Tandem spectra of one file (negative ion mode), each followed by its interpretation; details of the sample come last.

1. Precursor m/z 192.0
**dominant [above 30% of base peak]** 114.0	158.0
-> Likely inorganic or metal-containing ion. Observed at 1579 s. CE 35.

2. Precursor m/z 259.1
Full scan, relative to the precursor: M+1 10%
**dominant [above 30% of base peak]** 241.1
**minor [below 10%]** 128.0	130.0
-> Best ion formula, uncertain: C11H19N2O5-. A better scan would help confirm this. Observed at 1700 s. CE 35.

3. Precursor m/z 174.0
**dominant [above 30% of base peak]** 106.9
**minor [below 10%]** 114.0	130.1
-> Likely inorganic or metal-containing ion. The spectrum may be mixed. Observed at 1707 s. CE 35.

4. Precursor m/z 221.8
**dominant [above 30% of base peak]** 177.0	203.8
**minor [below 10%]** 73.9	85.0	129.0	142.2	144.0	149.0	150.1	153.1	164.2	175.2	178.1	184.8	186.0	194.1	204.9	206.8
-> Likely inorganic or metal-containing ion. Observed at 1755 s. CE 35.

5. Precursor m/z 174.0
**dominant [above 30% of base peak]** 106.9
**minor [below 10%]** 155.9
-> Likely inorganic or metal-containing ion. Observed at 1783 s. CE 35.

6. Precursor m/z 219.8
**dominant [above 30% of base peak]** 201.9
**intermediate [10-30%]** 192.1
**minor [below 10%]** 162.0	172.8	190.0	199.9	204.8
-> Likely inorganic or metal-containing ion. Observed at 1790 s. CE 35.

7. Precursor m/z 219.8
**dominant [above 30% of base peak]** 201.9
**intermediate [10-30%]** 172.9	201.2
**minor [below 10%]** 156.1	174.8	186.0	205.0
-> Likely inorganic or metal-containing ion. Observed at 1904 s. CE 35.

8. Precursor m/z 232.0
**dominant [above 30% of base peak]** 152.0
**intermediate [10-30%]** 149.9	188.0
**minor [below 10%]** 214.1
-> Likely inorganic or metal-containing ion. Observed at 2035 s. CE 35.

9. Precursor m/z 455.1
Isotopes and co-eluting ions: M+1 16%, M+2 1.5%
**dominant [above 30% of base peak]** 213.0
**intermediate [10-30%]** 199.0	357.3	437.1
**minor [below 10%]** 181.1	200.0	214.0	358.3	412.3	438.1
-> The ion is C17H20N4O9P-. Observed at 2126 s. CE 35.

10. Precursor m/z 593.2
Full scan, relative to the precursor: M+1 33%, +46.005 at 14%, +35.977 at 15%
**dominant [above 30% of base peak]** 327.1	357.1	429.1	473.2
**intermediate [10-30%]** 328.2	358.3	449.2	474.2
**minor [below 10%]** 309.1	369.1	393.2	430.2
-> The ion is C27H29O15-. A better scan would help confirm this. Observed at 2381 s. CE 35.

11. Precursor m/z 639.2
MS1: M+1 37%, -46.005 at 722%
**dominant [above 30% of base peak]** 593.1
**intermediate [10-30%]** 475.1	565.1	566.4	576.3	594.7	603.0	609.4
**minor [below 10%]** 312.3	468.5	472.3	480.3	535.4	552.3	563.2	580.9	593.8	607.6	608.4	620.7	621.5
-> Best ion formula, uncertain: C28H31O17-. This ion alone may not settle the call. Observed at 2382 s. CE 35.

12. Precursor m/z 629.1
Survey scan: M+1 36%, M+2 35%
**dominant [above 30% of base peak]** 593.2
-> Best ion formula, uncertain: C27H30ClO15-. This ion alone may not settle the call. Observed at 2382 s. CE 35.

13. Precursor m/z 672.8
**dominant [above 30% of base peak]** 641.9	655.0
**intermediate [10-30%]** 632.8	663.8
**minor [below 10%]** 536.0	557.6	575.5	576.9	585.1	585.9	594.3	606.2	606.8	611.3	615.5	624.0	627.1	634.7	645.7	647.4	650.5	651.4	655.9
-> Likely inorganic or metal-containing ion. The spectrum may be mixed. Observed at 2508 s. CE 35.

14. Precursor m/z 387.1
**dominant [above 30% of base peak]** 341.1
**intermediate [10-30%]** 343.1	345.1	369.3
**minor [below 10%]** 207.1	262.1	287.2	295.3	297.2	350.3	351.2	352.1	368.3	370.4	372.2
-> Best ion formula, uncertain: C20H19O8-. This ion alone may not settle the call. Observed at 2581 s. CE 35.

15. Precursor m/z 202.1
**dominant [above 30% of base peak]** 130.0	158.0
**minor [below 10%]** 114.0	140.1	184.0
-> Best ion formula, uncertain: C9H16NO4-. Observed at 2658 s. CE 35.

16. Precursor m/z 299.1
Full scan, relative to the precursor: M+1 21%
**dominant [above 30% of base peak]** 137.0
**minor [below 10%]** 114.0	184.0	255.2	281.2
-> Best ion formula, uncertain: C14H19O7-. Observed at 2782 s. CE 35.

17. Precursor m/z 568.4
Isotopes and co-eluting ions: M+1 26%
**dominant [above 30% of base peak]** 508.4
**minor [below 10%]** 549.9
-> Best ion formula, uncertain: C27H55NO9P-. Observed at 2791 s. CE 35.

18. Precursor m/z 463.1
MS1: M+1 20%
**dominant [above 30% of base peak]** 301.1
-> Best ion formula, uncertain: C21H19O12-. A better scan would help confirm this. Observed at 2845 s. CE 35.

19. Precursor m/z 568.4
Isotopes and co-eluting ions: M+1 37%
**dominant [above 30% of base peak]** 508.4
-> Best ion formula, uncertain: C27H55NO9P-. A better scan would help confirm this. Observed at 2902 s. CE 35.

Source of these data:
Listed for the study as a whole: food metagenome, blank sample
Mass spectrometer: LTQ-FT (Thermo Fisher Scientific)
Sample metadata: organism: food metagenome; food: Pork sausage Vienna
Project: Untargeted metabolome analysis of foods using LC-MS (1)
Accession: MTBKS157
